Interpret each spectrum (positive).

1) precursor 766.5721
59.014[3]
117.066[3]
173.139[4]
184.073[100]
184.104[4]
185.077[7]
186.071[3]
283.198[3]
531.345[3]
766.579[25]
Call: Ion formula probably C44H81NO7P+. Likely class: Glycerophospholipids. RT 7.9 min.
Assigned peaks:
  184.073: C5H15NO4P+
  766.579: C44H81NO7P+ precursor

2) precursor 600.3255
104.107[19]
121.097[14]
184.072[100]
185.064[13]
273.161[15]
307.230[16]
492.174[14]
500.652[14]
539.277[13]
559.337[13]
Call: Ion formula probably C30H51NO9P+. A better scan would help confirm this. RT 5.1 min.

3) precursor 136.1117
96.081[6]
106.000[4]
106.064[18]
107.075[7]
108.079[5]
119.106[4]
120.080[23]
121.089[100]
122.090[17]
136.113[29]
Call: Ion formula probably C9H14N+. A better scan would help confirm this. RT 13.3 min.
Assigned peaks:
  96.081: C6H10N+ (loss of C3H4)
  106.064: C7H8N+ (loss of C2H6)
  108.079: C7H10N+ (loss of C2H4)
  120.080: C8H10N+ (loss of CH4)
  136.113: C9H14N+ precursor

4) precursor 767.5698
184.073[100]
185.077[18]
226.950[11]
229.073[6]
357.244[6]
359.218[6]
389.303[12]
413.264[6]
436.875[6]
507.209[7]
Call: Tentatively the lipid SM 38:5;O3 (C43H79N2O7P, [M+H]+). RT 7.8 min.
Assigned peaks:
  184.073: C5H15NO4P+

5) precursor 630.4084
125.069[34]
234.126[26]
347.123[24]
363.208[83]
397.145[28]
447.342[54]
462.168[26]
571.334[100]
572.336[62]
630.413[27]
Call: Tentatively the lipid PC 23:0 (C31H62NO8P, [M+Na]+). This ion alone may not settle the call. RT 6.9 min.
Assigned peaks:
  347.123: C13H25NaO7P+
  571.334: C28H53NaO8P+ (loss of C3H9N)
  572.336: C27H52NNaO8P+ (loss of C4H10)
  630.413: C31H62NNaO8P+ precursor

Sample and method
Species: Acropora yongei
Mass spectrometer: maXis
Preparation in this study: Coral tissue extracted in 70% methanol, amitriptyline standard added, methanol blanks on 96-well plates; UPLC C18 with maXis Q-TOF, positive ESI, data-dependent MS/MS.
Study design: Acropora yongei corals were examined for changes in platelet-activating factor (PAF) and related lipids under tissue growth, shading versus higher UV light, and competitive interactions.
Extract: 70% methanol
Material: coral tissue extract
Method: C18 UPLC, positive ESI, maXis Q-TOF
Project: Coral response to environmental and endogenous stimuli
